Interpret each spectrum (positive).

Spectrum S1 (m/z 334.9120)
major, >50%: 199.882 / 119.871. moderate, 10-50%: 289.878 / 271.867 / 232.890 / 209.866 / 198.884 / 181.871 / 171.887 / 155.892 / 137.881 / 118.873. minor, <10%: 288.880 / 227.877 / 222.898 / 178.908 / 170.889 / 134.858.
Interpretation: Likely inorganic or metal-containing ion. RT 782 s. Energy setting: 35.

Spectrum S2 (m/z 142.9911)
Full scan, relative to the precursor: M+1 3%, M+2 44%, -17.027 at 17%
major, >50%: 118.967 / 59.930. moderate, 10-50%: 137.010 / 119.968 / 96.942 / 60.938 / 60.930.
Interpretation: Likely inorganic or metal-containing ion. RT 783 s. Energy setting: 35.

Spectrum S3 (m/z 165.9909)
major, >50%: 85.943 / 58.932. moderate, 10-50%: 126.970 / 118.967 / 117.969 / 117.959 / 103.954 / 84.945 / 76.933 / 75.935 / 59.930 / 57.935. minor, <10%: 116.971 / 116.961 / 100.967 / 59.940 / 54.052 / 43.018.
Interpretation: Likely inorganic or metal-containing ion. RT 784 s. Energy setting: 35.

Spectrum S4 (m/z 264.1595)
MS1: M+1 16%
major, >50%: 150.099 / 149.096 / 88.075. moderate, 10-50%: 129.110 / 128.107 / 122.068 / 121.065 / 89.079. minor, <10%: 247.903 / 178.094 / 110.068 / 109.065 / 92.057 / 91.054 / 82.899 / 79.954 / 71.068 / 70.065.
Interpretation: Likely formula C15H21NO3 ([M+H]+, ion C15H22NO3+). Some main peaks are unassigned, so the spectrum may be mixed. RT 783 s. Energy setting: 35.

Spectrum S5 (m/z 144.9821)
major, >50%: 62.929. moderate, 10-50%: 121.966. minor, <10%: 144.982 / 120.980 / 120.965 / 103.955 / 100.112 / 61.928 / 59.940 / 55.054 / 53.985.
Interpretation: Likely inorganic or metal-containing ion. The spectrum may be mixed. RT 784 s. Energy setting: 35.

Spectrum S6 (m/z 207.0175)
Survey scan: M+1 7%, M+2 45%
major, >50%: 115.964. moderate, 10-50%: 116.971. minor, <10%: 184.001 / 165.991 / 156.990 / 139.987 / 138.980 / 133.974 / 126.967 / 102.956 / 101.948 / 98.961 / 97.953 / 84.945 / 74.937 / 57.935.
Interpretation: Likely inorganic or metal-containing ion. RT 785 s. Energy setting: 35.

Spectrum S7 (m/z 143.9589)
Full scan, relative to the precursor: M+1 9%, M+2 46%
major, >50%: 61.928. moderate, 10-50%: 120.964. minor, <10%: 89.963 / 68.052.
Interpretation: Likely inorganic or metal-containing ion. RT 784 s. Energy setting: 35.

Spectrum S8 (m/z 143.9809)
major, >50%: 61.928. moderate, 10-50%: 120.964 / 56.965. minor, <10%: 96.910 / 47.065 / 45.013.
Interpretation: Likely inorganic or metal-containing ion. The spectrum may be mixed. RT 785 s. Energy setting: 35.

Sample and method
Organism or sample type: Homo sapiens
Acquired on: Thermo Orbitrap Fusion Lumos Tribrid
Sample: method: reversed-phase positive; clinical group: leukemia, long-term responder to CD19 CAR T therapy; time: day 28 after CAR T infusion; treatment: CD19 CAR T cell therapy; material: bone marrow serum; outcome: Long-term responders
Dataset: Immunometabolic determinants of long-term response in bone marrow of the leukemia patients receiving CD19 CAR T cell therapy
